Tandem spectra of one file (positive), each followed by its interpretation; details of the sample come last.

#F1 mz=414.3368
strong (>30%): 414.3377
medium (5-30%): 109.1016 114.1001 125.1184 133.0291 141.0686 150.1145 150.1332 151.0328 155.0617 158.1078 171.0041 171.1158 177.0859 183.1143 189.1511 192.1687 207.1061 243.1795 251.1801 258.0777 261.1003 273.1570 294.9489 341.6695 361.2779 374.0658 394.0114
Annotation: Fragments with one fitting formula: 171.1158 C13H15+, 109.1016 C8H13+. Retention time: 3.3 min.

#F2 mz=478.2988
strong (>30%): 380.3302 [C27H42N+] 398.3420 [C27H44NO+] 478.3006 [precursor]
medium (5-30%): 381.3375 [C27H43N+•] 399.3448
weak (<5%): 285.2032 380.3889
Annotation: Tentative composition C27H44NO4S+. Retention time: 3.0 min.

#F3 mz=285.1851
strong (>30%): 285.1845 [precursor]
medium (5-30%): 119.0852 [C9H11+] 145.0983 177.0889 183.1166 [C14H15+] 189.0929 191.1037 197.1357 211.1488 [C16H19+] 229.0976 229.1210 [C15H17O2+] 239.1412 [C17H19O+] 239.1782 [C18H23+] 240.1866 [C18H24+•] 257.1440
weak (<5%): 107.0874 117.0695 [C9H9+] 131.0844 [C10H11+] 139.0762 143.0823 155.0907 179.1062 [C11H15O2+] 182.1023 187.1559 225.1280 [C16H17O+] 240.1499 [C17H20O+•] 267.1702 283.1656
Annotation: Ion C19H25O2+, likely [M+H]+ of C19H24O2; structure open. Retention time: 2.8 min.
Structure candidates for C19H24O2 [M+H]+, most likely first: 3-(3,4-dimethylphenyl)adamantane-1-carboxylic acid, Cc1ccc(C23CC4CC(CC(C(=O)O)(C4)C2)C3)cc1C: 0.39; none of these: 0.61

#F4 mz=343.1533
strong (>30%): 159.0822 191.1066 [C12H15O2+] 219.1020 [C13H15O3+]
medium (5-30%): 119.0491 [C8H7O+] 131.0853 [C10H11+] 137.0573 144.0546 145.0626 151.0737 161.0597 [C10H9O2+] 165.0543 [C9H9O3+] 177.0920 179.0683 192.1132 [C12H16O2+•] 204.0794 205.0817 220.1031 240.0800 247.0776 267.1001 [C17H15O3+] 271.0934 278.0949 [C18H14O3+•] 293.1182 [C19H17O3+] 295.0947 [C18H15O4+] 310.1196 [C19H18O4+•] 325.1428 [C20H21O4+] 326.1452 343.1501 [precursor]
Annotation: Ion formula C20H23O5+; adduct and structure open. Retention time: 2.9 min.
Structure candidates, most likely first: 2,5-bis(4-hydroxy-3-methoxyphenyl)-3,4-dimethyloxolan-3-ol, COc1cc(C2OC(c3ccc(O)c(OC)c3)C(C)(O)C2C)ccc1O as [M+H-H2O]+: 0.21; C=C1C(c2ccc(O)c(OC)c2)OC(c2ccc(O)c(OC)c2)C1C as [M+H]+: 0.08; none of these: 0.71

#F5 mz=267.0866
strong (>30%): 151.0389 [C8H7O3+]
medium (5-30%): 99.0444 [C5H7O2+] 112.0171 131.0493 [C9H7O+] 138.0621 139.0234 [C3H7O6+] 143.9996 144.0645 145.0494 [C6H9O4+] 152.0414 157.9983 160.0496 161.0612 165.0882 172.0064 182.0618 189.0612 193.0853 [C11H13O3+] 199.0349 203.0132 205.0835 207.0543 208.0324 209.0612 215.0246 218.0565 221.0855 223.0840
Annotation: Tentative composition C13H15O6+. Retention time: 2.6 min.

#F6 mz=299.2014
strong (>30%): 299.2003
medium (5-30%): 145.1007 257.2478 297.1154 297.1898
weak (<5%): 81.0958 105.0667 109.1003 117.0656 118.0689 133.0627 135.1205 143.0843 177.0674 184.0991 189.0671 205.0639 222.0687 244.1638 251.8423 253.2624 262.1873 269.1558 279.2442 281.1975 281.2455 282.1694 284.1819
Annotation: Tentative composition C20H27O2+. A better scan would help confirm this. Retention time: 3.8 min.

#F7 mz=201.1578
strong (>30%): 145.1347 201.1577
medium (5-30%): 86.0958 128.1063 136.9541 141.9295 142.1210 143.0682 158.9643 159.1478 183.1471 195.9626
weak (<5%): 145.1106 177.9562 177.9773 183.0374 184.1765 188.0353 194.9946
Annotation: Mass differences fit H2O to 183.1471, C2H2O to 159.1478. Fragments with one fitting formula: 86.0958 C5H12N+. Retention time: 1.4 min.

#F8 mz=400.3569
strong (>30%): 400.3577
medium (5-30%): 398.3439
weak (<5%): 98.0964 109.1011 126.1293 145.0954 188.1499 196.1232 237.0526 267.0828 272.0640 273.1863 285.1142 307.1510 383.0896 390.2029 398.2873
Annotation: Tentative composition C27H46NO+. Retention time: 3.3 min.

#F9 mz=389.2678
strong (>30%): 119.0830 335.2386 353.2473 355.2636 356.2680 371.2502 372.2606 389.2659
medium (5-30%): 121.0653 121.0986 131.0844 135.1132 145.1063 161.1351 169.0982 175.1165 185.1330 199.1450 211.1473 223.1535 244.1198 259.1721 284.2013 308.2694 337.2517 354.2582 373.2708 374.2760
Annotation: [M+H]+ of C24H36O4; a weak lead is 3,6-Diketocholanic acid, CC(CCC(=O)O)C1CCC2C3CC(=O)C4CC(=O)CCC4(C)C3CCC12C or something close to it. Retention time: 3.1 min.

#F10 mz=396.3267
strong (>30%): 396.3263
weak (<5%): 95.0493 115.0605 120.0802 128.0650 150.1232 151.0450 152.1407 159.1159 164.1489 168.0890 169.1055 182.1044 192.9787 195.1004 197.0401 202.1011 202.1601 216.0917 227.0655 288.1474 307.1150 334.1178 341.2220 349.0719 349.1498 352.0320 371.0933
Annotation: Fragments with one fitting formula: 159.1159 C12H15+, 120.0802 C8H10N+, 95.0493 C6H7O+. Retention time: 3.2 min.

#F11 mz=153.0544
strong (>30%): 125.0600 [C7H9O2+] 153.0538 [precursor]
medium (5-30%): 93.0324 [C6H5O+] 111.0182 111.0443 [C6H7O2+] 126.0568 141.0344
weak (<5%): 97.0634 128.1527
Annotation: Ion C8H9O3+, likely [M+H]+ of C8H8O3; structure open. Retention time: 2.3 min.

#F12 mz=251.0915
strong (>30%): 233.0810 [C13H13O4+]
medium (5-30%): 84.0820 102.0888 115.0502 119.0769 123.1136 125.0605 [C7H9O2+] 127.0375 [C6H7O3+] 143.0154 143.0846 [C11H11+] 151.0381 [C8H7O3+] 151.0576 152.0444 153.0748 157.0777 173.0572 177.0634 187.0534 190.0586 191.1452 203.0318 205.0890 216.1071 218.0395 219.0428 234.0632 234.0879 [C13H14O4+•] 251.0889 [precursor]
Annotation: Ion C13H15O5+, likely [M+H]+ of C13H14O5; structure open. Retention time: 2.7 min.
Structure candidates for C13H14O5 [M+H]+, most likely first: Citrinin, CC1=C2C(=COC(C)C2C)C(=O)C(C(=O)O)=C1O: 0.10; 3-(4-acetyl-3,5-dimethoxyphenyl)prop-2-enoic acid, COc1cc(C=CC(=O)O)cc(OC)c1C(C)=O: 0.06; none of these: 0.84

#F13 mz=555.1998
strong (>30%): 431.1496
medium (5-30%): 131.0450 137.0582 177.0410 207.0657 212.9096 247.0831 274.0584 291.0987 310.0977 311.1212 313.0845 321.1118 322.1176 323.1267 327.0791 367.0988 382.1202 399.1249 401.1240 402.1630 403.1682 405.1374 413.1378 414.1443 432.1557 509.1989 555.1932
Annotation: Candidate ion formulas, none certain: C28H31N2O10+ (score 0.09, explains 96%). Retention time: 3.3 min.

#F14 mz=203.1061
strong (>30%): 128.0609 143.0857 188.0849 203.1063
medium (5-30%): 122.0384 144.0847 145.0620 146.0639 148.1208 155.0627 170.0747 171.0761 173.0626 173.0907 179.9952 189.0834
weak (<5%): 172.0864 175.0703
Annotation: Ion formula C13H15O2+; adduct and structure open. A better scan would help confirm this. Retention time: 3.6 min.

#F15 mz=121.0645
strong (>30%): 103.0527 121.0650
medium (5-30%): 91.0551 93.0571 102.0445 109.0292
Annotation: Ion formula C8H9O+; adduct and structure open. A better scan would help confirm this. Retention time: 2.5 min.
